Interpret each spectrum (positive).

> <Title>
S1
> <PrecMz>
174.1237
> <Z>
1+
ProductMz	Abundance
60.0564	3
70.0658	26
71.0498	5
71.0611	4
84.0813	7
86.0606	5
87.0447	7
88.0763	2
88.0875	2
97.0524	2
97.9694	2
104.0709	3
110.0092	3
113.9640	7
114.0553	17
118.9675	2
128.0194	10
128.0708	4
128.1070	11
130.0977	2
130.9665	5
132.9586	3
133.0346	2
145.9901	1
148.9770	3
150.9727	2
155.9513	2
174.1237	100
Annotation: C7H16N3O2+; most likely C7H15N3O2 as [M+H]+. No structure assigned. (p = 0.90). Eluted at 208 s.
Structure candidates for C7H15N3O2 [M+H]+, most likely first: NIO, CC(=N)NCCCC(N)C(=O)O 0.26 | not listed 0.74

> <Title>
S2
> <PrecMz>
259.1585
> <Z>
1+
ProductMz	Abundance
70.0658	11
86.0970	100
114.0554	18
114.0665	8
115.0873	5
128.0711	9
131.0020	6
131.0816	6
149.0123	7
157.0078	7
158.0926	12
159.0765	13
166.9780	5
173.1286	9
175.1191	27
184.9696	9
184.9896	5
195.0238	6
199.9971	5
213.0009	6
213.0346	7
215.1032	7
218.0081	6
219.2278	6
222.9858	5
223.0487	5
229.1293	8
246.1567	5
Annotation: By mass alone: 115.0873 C5H11N2O+, 114.0665 C4H8N3O+, 86.0970 C5H12N+, 70.0658 C4H8N+. Often a marker: 86.0970 (leucine or isoleucine immonium); isomers are possible. Eluted at 210 s.

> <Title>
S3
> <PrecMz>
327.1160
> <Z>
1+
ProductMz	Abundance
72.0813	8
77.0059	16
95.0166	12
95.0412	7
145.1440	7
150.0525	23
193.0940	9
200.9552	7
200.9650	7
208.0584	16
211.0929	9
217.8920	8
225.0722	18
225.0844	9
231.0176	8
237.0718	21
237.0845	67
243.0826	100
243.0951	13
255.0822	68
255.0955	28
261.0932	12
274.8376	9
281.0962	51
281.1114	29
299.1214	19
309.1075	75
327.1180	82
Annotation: Ion formula C12H20N2NaO7+; adduct and structure open. Likely class: Carboxylic acids and derivatives. Another ion of the same compound would help confirm this. (p = 0.98). Eluted at 212 s.

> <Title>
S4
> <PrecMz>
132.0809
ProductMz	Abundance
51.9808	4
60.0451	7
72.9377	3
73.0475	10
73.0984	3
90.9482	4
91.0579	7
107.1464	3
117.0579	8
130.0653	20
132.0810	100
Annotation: Ion formula C9H10N+; adduct and structure open. A better scan would help confirm this. Eluted at 219 s.

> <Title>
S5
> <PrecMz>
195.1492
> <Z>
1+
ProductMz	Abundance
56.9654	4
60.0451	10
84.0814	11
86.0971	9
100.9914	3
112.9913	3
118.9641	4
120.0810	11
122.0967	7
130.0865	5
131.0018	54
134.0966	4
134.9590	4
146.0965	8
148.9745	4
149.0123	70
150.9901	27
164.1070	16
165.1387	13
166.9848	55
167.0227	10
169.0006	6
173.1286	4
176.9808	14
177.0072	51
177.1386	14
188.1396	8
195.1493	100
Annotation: Best ion formula, uncertain: C11H19N2O+. Some main peaks are unassigned, so the spectrum may be mixed. Eluted at 205 s.

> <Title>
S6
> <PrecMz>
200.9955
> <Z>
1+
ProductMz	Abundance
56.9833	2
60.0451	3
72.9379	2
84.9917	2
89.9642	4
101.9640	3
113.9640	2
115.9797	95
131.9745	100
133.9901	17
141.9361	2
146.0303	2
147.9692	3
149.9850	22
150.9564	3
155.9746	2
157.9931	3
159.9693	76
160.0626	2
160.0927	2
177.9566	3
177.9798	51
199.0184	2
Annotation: Likely inorganic or metal-containing ion. (p = 0.80). Eluted at 217 s.

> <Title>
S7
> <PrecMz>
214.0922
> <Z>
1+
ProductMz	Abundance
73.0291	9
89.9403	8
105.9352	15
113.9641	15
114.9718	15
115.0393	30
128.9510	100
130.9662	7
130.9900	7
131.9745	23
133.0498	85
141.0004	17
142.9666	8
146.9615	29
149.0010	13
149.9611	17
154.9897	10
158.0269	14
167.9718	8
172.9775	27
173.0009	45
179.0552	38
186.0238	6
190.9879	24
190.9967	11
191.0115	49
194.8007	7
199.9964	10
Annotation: Ion formula C6H16NO7+; adduct and structure open. A better scan would help confirm this. Some main peaks are unassigned, so the spectrum may be mixed. Eluted at 211 s.

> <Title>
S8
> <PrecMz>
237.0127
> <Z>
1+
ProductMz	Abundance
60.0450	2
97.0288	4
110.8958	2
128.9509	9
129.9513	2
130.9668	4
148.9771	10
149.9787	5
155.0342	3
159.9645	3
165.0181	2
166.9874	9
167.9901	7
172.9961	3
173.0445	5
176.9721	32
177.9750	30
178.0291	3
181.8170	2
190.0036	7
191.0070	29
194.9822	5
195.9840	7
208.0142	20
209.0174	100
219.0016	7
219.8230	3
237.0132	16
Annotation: Mass differences fit CO to 209.0174, CH2O2 to 191.0070. Eluted at 214 s.

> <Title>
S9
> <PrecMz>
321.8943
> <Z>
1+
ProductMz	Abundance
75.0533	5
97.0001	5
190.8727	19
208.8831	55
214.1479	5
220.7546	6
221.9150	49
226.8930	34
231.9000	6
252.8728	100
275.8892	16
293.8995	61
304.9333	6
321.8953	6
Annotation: Likely inorganic or metal-containing ion. (p = 0.80). Eluted at 218 s.

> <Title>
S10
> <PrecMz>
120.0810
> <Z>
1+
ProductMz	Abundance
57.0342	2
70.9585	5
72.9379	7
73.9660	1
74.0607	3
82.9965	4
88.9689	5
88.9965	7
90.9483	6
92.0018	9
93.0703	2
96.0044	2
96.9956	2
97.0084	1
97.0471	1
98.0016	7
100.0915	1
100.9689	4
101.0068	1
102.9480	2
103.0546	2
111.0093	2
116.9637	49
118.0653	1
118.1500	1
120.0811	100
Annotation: Best ion formula, uncertain: C8H10N+. May be an in-source fragment. Eluted at 204 s.

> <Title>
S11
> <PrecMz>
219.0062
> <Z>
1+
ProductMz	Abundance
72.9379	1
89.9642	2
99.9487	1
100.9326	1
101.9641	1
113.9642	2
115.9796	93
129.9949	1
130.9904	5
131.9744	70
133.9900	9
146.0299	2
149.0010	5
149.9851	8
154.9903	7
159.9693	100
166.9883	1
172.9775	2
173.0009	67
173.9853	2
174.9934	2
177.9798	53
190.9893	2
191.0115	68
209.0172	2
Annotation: Likely inorganic or metal-containing ion. (p = 0.80). Eluted at 215 s.

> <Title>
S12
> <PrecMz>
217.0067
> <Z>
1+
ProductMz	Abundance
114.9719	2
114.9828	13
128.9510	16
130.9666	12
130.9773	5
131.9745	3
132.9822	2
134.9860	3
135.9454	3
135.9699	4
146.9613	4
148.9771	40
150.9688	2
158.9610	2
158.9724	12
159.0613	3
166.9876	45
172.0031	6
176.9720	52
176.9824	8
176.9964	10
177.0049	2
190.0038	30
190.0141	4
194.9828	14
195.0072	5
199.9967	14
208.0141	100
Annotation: Likely inorganic or metal-containing ion. (p = 0.80). Eluted at 215 s.

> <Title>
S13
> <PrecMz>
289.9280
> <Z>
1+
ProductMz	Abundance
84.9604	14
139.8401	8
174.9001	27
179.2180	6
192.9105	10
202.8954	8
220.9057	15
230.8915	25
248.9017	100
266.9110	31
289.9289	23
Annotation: Likely inorganic or metal-containing ion. (p = 0.80). Eluted at 218 s.

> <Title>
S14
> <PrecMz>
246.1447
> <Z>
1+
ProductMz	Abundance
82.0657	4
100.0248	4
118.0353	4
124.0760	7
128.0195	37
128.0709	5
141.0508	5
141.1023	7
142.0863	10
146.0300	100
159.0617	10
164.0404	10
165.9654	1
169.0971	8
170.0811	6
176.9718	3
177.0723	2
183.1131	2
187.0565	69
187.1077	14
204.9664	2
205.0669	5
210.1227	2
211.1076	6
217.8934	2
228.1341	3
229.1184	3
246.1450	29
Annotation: Ion formula C10H20N3O4+; adduct and structure open. Another ion of the same compound would help confirm this. Some main peaks are unassigned, so the spectrum may be mixed. Eluted at 214 s.

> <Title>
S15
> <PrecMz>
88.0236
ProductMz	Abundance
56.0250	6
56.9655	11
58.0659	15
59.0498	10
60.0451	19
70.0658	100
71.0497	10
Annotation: No annotation. Eluted at 218 s.

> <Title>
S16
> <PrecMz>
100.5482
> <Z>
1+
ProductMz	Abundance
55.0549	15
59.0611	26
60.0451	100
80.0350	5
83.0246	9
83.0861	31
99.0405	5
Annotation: No confident match or formula. Eluted at 217 s.

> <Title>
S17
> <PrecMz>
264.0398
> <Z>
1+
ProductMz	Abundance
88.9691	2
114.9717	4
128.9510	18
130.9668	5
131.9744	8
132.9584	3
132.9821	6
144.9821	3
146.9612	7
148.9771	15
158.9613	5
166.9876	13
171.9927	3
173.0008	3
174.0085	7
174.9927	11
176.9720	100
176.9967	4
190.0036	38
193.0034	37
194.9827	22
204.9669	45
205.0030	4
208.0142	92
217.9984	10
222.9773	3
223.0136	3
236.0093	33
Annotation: Candidate ion formulas, none certain: C5H16NO7P2+, score 0.45; C7H16KNO5P+, score 0.36. Mass differences fit C2H4 to 236.0093, C2H6O to 217.9984, C3H9N to 204.9669. Eluted at 215 s.

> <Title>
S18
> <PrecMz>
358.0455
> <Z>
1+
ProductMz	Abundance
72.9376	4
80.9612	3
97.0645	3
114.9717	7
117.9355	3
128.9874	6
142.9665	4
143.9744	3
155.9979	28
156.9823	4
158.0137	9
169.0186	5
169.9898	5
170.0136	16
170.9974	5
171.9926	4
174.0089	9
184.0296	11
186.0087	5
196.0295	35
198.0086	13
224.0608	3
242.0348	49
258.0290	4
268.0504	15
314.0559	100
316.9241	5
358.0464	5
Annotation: Mass differences fit CO2 to 314.0559. Eluted at 212 s.

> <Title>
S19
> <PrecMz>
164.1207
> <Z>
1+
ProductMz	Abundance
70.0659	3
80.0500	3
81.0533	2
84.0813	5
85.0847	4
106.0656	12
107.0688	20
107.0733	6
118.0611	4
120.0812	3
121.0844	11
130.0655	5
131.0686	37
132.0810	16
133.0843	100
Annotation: No annotation. Eluted at 205 s.

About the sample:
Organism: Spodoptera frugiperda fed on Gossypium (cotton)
Acquired on: Q Exactive
Preparation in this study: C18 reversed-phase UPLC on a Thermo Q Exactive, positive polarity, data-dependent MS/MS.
Material: larval faeces
Method: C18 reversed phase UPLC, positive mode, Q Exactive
Dataset: Massive Cotton pos gutcontent faeces
